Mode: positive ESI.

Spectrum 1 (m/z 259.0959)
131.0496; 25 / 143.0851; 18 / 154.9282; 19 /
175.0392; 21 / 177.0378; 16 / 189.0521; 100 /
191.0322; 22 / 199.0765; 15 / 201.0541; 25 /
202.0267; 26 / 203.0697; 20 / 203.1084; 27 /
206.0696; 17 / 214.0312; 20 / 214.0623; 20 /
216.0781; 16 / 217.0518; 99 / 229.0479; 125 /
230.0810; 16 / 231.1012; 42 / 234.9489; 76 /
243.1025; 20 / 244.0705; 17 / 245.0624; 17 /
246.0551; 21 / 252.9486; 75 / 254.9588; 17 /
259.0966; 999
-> Ion formula probably C15H15O4+. RT = 2.7 min

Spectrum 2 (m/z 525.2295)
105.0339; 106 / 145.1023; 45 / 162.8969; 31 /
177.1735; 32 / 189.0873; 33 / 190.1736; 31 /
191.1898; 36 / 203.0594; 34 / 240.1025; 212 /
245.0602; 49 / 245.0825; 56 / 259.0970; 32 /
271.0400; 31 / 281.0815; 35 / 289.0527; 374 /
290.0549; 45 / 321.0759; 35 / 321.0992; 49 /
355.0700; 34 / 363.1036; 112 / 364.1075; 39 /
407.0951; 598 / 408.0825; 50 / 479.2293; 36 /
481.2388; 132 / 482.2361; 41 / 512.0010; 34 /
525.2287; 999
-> The ion is C24H38NaO11+. A better scan would help confirm this. RT = 2.6 min

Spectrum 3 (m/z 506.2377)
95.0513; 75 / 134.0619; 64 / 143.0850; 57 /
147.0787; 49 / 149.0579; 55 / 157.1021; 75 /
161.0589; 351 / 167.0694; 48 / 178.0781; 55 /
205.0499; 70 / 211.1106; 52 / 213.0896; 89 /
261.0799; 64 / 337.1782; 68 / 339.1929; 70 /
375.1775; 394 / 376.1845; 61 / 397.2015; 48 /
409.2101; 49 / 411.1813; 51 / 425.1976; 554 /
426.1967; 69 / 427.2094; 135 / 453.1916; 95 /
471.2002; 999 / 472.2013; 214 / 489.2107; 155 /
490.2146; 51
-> Ion formula probably C26H36NO9+. A better scan would help confirm this. Confidence 0.80. RT = 2.6 min.
Peak formulas, by exact mass: 143.0850 C11H11+; 161.0589 C10H9O2+; 167.0694 C9H11O3+; 205.0499 C11H9O4+; 211.1106 C15H15O+; 337.1782 C22H25O3+; 397.2015 C24H29O5+; 411.1813 C24H27O6+; 427.2094 C25H31O6+; 453.1916 C26H29O7+; 471.2002 C26H31O8+; 489.2107 C26H33O9+

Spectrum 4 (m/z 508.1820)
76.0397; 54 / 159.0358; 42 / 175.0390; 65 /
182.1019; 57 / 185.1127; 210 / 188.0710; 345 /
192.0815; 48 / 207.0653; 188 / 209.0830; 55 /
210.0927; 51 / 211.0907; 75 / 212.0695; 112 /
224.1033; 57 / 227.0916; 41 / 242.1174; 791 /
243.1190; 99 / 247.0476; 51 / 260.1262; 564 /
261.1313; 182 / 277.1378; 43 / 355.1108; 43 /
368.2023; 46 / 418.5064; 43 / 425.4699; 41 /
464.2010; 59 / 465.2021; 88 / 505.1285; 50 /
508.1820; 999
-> C24H30NO11+; most likely C24H29NO11 as [M+H]+. No structure assigned. Likely class: Quinolines and derivatives. Confidence 0.87. RT = 2.5 min.
Peak formulas, by exact mass: 76.0397 C2H6NO2+; 175.0390 C10H7O3+; 182.1019 C6H16NO5+; 188.0710 C11H10NO2+; 192.0815 C14H10N+; 207.0653 C11H11O4+; 212.0695 C13H10NO2+; 227.0916 C11H15O5+; 242.1174 C15H16NO2+; 508.1820 C24H30NO11+ precursor

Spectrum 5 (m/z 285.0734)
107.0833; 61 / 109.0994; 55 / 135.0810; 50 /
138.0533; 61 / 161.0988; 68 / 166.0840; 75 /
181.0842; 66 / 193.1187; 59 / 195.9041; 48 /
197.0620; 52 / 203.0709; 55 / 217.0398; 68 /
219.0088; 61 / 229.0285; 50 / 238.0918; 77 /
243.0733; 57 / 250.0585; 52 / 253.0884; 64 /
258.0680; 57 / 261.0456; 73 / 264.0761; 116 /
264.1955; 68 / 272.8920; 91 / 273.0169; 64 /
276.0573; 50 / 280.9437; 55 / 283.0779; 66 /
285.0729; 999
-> Ion formula probably C14H14NaO5+. Another ion of the same compound would help confirm this. RT = 2.7 min

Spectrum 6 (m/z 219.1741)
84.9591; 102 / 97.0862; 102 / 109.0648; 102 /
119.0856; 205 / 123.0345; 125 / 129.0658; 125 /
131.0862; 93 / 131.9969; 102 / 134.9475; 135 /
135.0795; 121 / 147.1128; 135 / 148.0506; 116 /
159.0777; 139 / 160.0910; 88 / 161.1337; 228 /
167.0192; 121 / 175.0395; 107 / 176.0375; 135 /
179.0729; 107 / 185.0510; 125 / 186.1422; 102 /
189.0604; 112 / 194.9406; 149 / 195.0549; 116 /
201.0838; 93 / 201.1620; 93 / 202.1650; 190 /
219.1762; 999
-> Low-mass fragments fit 119.0856 C9H11+, 109.0648 C7H9O+. RT = 2.7 min

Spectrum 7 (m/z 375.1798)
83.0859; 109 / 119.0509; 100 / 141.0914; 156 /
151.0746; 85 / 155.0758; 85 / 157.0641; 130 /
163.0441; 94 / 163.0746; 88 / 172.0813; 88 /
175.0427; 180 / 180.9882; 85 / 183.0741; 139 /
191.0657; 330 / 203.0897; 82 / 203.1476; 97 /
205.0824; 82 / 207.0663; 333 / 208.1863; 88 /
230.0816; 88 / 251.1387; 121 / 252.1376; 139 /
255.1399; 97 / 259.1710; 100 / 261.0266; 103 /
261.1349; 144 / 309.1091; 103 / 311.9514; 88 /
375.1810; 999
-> Ion formula probably C21H27O6+. A better scan would help confirm this. RT = 2.6 min

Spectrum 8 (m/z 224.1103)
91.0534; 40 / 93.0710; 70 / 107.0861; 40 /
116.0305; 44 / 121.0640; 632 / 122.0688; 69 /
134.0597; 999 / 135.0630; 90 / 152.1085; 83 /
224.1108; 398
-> C12H18NOS+; most likely C12H17NOS as [M+H]+. No structure assigned. A better scan would help confirm this. Confidence 0.80. RT = 2.6 min.
Peak formulas, by exact mass: 91.0534 C7H7+; 107.0861 C8H11+; 121.0640 C8H9O+; 134.0597 C8H8NO+; 224.1108 C12H18NOS+ precursor

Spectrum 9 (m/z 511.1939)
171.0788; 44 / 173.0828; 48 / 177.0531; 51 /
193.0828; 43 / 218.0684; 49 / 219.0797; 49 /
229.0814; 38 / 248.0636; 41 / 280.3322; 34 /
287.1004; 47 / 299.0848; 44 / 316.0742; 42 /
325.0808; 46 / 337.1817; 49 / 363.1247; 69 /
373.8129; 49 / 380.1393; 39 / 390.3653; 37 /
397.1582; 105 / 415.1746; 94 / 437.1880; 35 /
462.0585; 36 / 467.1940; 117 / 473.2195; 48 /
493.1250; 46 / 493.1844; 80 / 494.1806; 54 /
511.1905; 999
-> Ion formula probably C26H32NaO9+. A better scan would help confirm this. RT = 2.6 min

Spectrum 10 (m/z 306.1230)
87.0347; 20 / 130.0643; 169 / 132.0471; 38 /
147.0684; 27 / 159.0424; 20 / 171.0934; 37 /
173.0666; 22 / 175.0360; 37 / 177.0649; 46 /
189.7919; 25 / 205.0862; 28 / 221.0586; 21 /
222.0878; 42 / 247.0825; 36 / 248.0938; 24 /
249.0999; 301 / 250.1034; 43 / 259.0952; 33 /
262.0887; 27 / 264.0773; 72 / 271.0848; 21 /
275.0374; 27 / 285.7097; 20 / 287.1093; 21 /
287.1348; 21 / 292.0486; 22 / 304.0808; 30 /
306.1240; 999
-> The ion is C18H16N3O2+. A better scan would help confirm this. RT = 2.5 min

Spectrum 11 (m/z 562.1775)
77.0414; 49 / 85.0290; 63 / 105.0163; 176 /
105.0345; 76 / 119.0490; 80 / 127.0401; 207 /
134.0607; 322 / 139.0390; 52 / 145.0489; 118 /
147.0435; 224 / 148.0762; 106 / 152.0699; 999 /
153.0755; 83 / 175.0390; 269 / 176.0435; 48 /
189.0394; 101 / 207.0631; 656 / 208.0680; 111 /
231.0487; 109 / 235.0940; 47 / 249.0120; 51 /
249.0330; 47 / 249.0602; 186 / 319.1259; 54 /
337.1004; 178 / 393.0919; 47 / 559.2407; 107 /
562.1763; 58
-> The ion is C23H32NO15+. A better scan would help confirm this. Confidence 0.92. RT = 2.5 min.
Peak formulas, by exact mass: 85.0290 C4H5O2+; 119.0490 C8H7O+; 134.0607 C8H8NO+; 139.0390 C7H7O3+; 145.0489 C6H9O4+; 147.0435 C9H7O2+; 148.0762 C9H10NO+; 152.0699 C8H10NO2+; 175.0390 C10H7O3+; 189.0394 C7H9O6+; 231.0487 C9H11O7+; 249.0602 C9H13O8+; 337.1004 C12H19NO10+•; 562.1763 C23H32NO15+ precursor

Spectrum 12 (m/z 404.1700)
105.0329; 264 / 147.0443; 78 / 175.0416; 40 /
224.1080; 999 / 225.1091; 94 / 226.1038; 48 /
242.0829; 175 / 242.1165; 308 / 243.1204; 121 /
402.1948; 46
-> The ion is C21H26NO7+. A better scan would help confirm this. RT = 2.6 min

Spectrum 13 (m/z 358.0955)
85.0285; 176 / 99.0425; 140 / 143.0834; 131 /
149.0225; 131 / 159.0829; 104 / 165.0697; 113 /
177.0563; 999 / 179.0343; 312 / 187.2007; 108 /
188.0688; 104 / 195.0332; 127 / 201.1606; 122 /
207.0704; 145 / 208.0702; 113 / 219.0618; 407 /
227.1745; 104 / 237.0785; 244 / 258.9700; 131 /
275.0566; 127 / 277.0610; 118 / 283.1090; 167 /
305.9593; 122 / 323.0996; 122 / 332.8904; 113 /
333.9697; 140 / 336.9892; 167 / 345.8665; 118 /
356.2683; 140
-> Ion formula probably C15H20NO7S+. A better scan would help confirm this. RT = 2.5 min

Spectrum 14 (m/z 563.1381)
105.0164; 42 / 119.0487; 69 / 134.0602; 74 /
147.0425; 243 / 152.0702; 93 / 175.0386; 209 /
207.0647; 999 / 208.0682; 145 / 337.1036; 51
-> Ion formula probably C26H27O14+. A better scan would help confirm this. Confidence 0.80. RT = 2.5 min.
Peak formulas, by exact mass: 119.0487 C8H7O+; 175.0386 C10H7O3+; 207.0647 C11H11O4+
Ranked candidates for C26H26O14 [M+H]+: COc1cc(C=CC(=O)OC(C(=O)O)C(O)C(OC(=O)C=Cc2ccc(O)c(OC)c2)C(O)C(=O)O)ccc1O: 0.19; COc1cc(C=CC(=O)OC(C(=O)O)C(O)C(O)C(OC(=O)C=Cc2ccc(O)c(OC)c2)C(=O)O)ccc1O (in silico): 0.06; none of these: 0.75

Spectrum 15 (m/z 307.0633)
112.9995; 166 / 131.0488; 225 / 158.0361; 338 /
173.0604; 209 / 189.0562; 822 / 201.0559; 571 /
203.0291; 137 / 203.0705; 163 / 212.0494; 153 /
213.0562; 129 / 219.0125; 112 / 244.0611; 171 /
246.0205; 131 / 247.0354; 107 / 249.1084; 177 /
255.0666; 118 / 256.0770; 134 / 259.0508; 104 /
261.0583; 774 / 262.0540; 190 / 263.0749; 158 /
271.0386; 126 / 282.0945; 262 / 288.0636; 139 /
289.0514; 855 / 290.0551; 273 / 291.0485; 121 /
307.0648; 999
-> Ion formula probably C13H9F2N4O3+. Confidence 0.65. RT = 2.6 min.
Peak formulas, by exact mass: 131.0488 C9H7O+; 173.0604 C11H9O2+; 189.0562 C9H6FN4+; 201.0559 C10H6FN4+; 213.0562 C11H6FN4+; 255.0666 C13H8FN4O+; 259.0508 C13H8FN2O3+; 261.0583 C12H7F2N4O+; 271.0386 C13H6FN3O3+•; 307.0648 C13H9F2N4O3+ precursor
Ranked candidates for C13H8F2N4O3 [M+H]+: O=C(O)c1ccn(-c2nc(-c3ccco3)cc(C(F)F)n2)n1: 0.44; none of these: 0.56

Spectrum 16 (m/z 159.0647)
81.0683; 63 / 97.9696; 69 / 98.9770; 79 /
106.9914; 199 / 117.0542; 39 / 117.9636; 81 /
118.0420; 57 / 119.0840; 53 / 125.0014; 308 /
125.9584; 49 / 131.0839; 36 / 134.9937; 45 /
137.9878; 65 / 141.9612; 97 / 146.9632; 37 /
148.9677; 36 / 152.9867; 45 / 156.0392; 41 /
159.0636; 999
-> Ion formula probably C7H11O4+. A better scan would help confirm this. RT = 2.5 min

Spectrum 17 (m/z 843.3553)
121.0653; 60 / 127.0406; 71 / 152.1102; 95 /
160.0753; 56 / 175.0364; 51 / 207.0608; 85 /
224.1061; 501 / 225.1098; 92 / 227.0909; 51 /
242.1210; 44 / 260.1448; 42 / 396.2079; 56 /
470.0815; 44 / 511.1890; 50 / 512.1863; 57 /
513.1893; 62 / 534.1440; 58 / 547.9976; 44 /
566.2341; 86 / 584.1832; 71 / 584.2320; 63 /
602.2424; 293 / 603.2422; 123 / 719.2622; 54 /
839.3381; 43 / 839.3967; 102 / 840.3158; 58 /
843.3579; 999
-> Ion formula probably C42H55N2O16+. Another ion of the same compound would help confirm this. Confidence 0.61. RT = 2.7 min.
Peak formulas, by exact mass: 121.0653 C8H9O+; 127.0406 C9H5N+•; 160.0753 C10H10NO+; 207.0608 C6H11N2O6+; 224.1061 C15H14NO+; 227.0909 C11H15O5+; 396.2079 C28H28O2+•; 513.1893 C31H29O7+; 534.1440 C21H28NO15+; 566.2341 C28H38O12+•; 584.1832 C25H32N2O14+•; 584.2320 C27H38NO13+; 602.2424 C27H40NO14+; 603.2422 C31H39O12+; 719.2622 C34H43N2O15+; 843.3579 C42H55N2O16+ precursor

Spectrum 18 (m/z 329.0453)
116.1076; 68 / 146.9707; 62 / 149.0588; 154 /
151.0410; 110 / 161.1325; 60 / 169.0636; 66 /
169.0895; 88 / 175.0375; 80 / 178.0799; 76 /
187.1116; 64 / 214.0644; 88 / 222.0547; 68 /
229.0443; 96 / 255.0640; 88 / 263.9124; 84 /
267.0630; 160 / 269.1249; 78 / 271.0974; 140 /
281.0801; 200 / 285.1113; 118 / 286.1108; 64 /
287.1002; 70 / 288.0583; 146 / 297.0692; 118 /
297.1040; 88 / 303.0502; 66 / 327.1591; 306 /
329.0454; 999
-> The ion is C15H14NaO5S+. Another ion of the same compound would help confirm this. RT = 2.6 min

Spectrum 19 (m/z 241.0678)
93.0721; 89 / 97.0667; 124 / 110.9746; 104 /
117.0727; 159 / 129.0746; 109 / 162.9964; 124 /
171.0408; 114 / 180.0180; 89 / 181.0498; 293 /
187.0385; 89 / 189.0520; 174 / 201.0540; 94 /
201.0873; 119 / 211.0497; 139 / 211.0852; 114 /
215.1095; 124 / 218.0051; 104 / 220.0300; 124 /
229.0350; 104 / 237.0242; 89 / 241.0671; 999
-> C9H14NaO6+; most likely C9H14O6 as [M+Na]+. No structure assigned. RT = 2.5 min

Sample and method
Organism: Citrus sinensis
Acquired on: maXis 4G
Preparation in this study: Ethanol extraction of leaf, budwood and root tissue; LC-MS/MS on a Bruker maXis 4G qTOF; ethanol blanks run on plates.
Sample: genotype: rootstock Sour Orange; setting: orchard grove; strain: Parson Brown scion; disease rating: 1.5; health: Survivor; extract: ethanol; material: Roots
Project: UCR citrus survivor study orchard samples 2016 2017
